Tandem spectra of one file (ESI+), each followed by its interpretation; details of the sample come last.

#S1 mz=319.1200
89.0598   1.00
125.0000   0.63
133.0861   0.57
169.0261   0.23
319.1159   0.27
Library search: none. Formula: undetermined. Fragments with one fitting formula: 89.0598 C4H9O2+. Observed at 0.4 min.

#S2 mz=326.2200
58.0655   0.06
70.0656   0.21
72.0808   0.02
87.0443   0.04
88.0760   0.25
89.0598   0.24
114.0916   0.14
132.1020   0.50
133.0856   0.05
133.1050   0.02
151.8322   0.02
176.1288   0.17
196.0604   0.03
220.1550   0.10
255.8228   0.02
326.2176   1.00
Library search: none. Formula: undetermined. Fragments with one fitting formula: 132.1020 C6H14NO2+, 114.0916 C6H12NO+, 89.0598 C4H9O2+, 88.0760 C4H10NO+, 87.0443 C4H7O2+, 70.0656 C4H8N+, 58.0655 C3H8N+. Observed at 0.5 min.

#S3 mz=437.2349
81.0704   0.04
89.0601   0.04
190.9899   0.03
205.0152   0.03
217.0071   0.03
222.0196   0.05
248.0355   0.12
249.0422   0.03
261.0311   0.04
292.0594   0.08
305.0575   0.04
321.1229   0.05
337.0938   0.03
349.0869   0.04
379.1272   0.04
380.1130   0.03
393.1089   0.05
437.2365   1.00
Ion formula probably C18H38NaO10+. This ion alone may not settle the call. Observed at 2.4 min.

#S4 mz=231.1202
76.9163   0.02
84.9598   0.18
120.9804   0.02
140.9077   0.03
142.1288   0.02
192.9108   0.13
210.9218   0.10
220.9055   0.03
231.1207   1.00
Likely inorganic or metal-containing ion. Observed at 1.3 min.

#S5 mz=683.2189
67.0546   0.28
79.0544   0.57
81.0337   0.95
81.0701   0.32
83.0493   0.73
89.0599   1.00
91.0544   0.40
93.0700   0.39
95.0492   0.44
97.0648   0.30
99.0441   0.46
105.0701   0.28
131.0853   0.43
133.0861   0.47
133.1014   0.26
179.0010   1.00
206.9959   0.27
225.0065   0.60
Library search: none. Formula: undetermined. Fragments with one fitting formula: 131.0853 C10H11+, 105.0701 C8H9+, 99.0441 C5H7O2+, 97.0648 C6H9O+, 95.0492 C6H7O+, 93.0700 C7H9+, 91.0544 C7H7+, 89.0599 C4H9O2+, 83.0493 C5H7O+, 81.0701 C6H9+, 81.0337 C5H5O+, 79.0544 C6H7+, 67.0546 C5H7+. Observed at 2.7 min.

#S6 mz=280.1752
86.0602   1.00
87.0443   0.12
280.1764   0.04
Ion formula probably C12H26NO6+. Observed at 1.3 min.
Peak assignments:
- m/z 280.1764 C12H26NO6+ (precursor)
- m/z 87.0443 C4H7O2+
- m/z 86.0602 C4H8NO+
Possible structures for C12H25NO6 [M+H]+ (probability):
- NCCCC(=O)OCCOCCOCCOCCO: 0.07
- 4-[2-[2-[2-(2-hydroxyethoxy)ethoxy]ethoxy]ethoxy]butanamide, NC(=O)CCCOCCOCCOCCOCCO: 0.04
- not listed: 0.89

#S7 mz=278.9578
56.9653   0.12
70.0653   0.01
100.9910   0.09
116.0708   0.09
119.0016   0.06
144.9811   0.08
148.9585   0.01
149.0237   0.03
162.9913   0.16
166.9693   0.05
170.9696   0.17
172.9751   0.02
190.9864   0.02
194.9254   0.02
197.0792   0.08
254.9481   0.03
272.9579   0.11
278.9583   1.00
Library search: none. Formula: undetermined. Fragments with one fitting formula: 70.0653 C4H8N+. Observed at 0.3 min.

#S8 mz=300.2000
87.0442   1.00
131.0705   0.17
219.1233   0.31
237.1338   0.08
Tentatively Hexaethylene glycol, OCCOCCOCCOCCOCCOCCO or a related isomer (C12H26O7, [M+NH4]+). Observed at 0.6 min.
Peak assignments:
- m/z 237.1338 C10H21O6+ (C2H9NO lost)
- m/z 219.1233 C10H19O5+ (C2H11NO2 lost)
- m/z 131.0705 C6H11O3+
- m/z 87.0442 C4H7O2+
Possible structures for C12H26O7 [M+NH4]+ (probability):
- Hexaethylene glycol, OCCOCCOCCOCCOCCOCCO: 0.30
- not listed: 0.70

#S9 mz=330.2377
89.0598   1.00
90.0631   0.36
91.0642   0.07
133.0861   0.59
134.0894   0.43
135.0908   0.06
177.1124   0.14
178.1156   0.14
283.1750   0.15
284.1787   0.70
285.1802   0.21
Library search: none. Formula: undetermined. Fragments with one fitting formula: 89.0598 C4H9O2+. Observed at 1.6 min.

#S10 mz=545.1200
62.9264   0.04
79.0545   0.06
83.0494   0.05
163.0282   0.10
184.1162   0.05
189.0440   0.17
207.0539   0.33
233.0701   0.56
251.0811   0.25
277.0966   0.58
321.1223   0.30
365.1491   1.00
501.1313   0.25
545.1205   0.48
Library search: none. Formula: undetermined. Mass differences fit CO2 to 501.1313. Fragments with one fitting formula: 79.0545 C6H7+. Observed at 2.2 min.

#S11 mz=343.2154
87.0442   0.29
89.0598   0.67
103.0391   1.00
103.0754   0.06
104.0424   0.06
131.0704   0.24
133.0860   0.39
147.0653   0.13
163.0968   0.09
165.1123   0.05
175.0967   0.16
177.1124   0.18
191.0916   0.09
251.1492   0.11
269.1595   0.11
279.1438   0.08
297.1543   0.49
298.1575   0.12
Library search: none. Formula: undetermined. Fragments with one fitting formula: 131.0704 C6H11O3+, 103.0754 C5H11O2+, 103.0391 C4H7O3+, 89.0598 C4H9O2+, 87.0442 C4H7O2+. Observed at 1.9 min.

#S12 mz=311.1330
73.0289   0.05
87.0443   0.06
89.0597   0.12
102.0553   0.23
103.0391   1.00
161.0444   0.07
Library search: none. Formula: undetermined. Fragments with one fitting formula: 103.0391 C4H7O3+, 102.0553 C4H8NO2+, 89.0597 C4H9O2+, 87.0443 C4H7O2+, 73.0289 C3H5O2+. Observed at 1.5 min.

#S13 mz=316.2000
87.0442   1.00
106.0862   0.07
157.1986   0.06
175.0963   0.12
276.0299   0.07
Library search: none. Formula: undetermined. Fragments with one fitting formula: 106.0862 C4H12NO2+, 87.0442 C4H7O2+. Observed at 1.1 min.

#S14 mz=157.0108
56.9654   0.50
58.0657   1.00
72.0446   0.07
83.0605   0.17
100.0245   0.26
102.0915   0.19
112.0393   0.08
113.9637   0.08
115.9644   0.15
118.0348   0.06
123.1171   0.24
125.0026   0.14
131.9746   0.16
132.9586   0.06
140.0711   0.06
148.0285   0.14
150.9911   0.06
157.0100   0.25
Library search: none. Formula: undetermined. Observed at 0.3 min.

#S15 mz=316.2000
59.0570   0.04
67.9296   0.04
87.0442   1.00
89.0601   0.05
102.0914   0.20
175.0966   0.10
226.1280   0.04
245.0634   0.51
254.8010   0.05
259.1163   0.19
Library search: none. Formula: undetermined. Fragments with one fitting formula: 102.0914 C5H12NO+, 87.0442 C4H7O2+. Observed at 2.0 min.

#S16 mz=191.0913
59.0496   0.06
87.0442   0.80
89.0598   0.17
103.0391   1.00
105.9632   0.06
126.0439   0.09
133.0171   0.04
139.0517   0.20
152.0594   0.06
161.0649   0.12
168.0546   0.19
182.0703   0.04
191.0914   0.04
Ion formula probably C8H15O5+. The call may need more than this one scan. Observed at 2.2 min.
Peak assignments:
- m/z 191.0914 C8H15O5+ (precursor)
- m/z 103.0391 C4H7O3+ (C4H8O2 lost)
- m/z 89.0598 C4H9O2+
- m/z 87.0442 C4H7O2+
- m/z 59.0496 C3H7O+
Possible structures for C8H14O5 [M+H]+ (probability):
- 2-(1,3-dioxolan-2-ylmethoxymethyl)-1,3-dioxolane, C1COC(COCC2OCCO2)O1: 0.22
- 2-[2-[2-(2-hydroxyethoxy)ethenoxy]ethenoxy]ethanol, OCCOC=COC=COCCO: 0.03
- not listed: 0.75

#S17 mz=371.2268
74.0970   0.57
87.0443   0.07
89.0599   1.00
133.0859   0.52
[M+H]+ of C16H34O9, probably Octaethylene glycol, OCCOCCOCCOCCOCCOCCOCCOCCO. Observed at 1.5 min.
Peak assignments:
- m/z 89.0599 C4H9O2+ from *CCOCCO
- m/z 87.0443 C4H7O2+
Possible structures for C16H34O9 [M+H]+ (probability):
- Octaethylene glycol, OCCOCCOCCOCCOCCOCCOCCOCCO: 0.76
- not listed: 0.24

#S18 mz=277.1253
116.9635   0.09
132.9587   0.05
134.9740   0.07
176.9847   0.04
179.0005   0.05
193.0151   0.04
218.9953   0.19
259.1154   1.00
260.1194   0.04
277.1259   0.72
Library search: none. Ranked ion formulas (unconfirmed): C16H21O2S+ 0.24. Mass differences fit H2O to 259.1154. Observed at 0.6 min.

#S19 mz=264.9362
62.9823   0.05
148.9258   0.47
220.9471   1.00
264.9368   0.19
Likely inorganic or metal-containing ion. Observed at 0.3 min.

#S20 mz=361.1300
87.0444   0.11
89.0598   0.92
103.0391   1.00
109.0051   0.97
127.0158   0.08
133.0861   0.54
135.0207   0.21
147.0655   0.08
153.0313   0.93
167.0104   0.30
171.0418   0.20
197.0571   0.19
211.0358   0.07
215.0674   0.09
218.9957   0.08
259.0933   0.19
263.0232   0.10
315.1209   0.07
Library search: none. Formula: undetermined. Fragments with one fitting formula: 147.0655 C6H11O4+, 103.0391 C4H7O3+, 89.0598 C4H9O2+, 87.0444 C4H7O2+. Observed at 0.5 min.

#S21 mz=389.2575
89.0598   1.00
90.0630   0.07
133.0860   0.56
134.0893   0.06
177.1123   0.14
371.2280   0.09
Tentatively Octaethylene glycol, OCCOCCOCCOCCOCCOCCOCCOCCO (C16H34O9, [M+NH4]+). The selected precursor is its M+1 isotope peak. Observed at 2.5 min.

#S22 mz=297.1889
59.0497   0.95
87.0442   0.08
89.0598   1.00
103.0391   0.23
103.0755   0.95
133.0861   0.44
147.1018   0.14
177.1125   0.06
[M+H]+ of C13H28O7, probably hexaethylene glycol monomethyl ether, COCCOCCOCCOCCOCCOCCO. Likely class: Organooxygen compounds. Observed at 2.5 min.
Peak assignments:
- m/z 147.1018 C7H15O3+ from *CCOCCOCCOC
- m/z 103.0755 C5H11O2+ from *CCOCCOC
- m/z 103.0391 C4H7O3+
- m/z 89.0598 C4H9O2+
- m/z 87.0442 C4H7O2+
- m/z 59.0497 C3H7O+
Possible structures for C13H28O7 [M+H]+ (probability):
- hexaethylene glycol monomethyl ether, COCCOCCOCCOCCOCCOCCO: 0.70
- not listed: 0.30

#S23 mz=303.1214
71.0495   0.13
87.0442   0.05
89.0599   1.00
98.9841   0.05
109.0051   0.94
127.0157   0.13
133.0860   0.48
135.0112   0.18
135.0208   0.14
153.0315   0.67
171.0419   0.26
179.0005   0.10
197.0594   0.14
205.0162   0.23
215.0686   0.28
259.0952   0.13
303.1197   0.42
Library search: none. Formula: undetermined. Fragments with one fitting formula: 89.0599 C4H9O2+, 87.0442 C4H7O2+, 71.0495 C4H7O+. Observed at 0.4 min.

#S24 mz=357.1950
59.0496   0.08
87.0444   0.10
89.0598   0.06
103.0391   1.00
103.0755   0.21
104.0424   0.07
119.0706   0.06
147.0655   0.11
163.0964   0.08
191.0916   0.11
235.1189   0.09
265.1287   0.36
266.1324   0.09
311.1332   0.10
Tentatively CCOC(=O)COCCOCCOCCOCCOCC(=O)O (C14H26O9, [M+NH4]+). Likely class: Carboxylic acids and derivatives. The selected precursor is its M+1 isotope peak. Observed at 1.9 min.

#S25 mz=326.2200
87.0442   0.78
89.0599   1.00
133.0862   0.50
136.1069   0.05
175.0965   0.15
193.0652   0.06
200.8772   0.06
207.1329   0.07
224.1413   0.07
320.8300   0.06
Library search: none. Formula: undetermined. Fragments with one fitting formula: 89.0599 C4H9O2+, 87.0442 C4H7O2+. Observed at 1.8 min.

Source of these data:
MS platform: Q Exactive
Run type: blank
Method: C18 RP-UHPLC Q Exactive positive
Dataset: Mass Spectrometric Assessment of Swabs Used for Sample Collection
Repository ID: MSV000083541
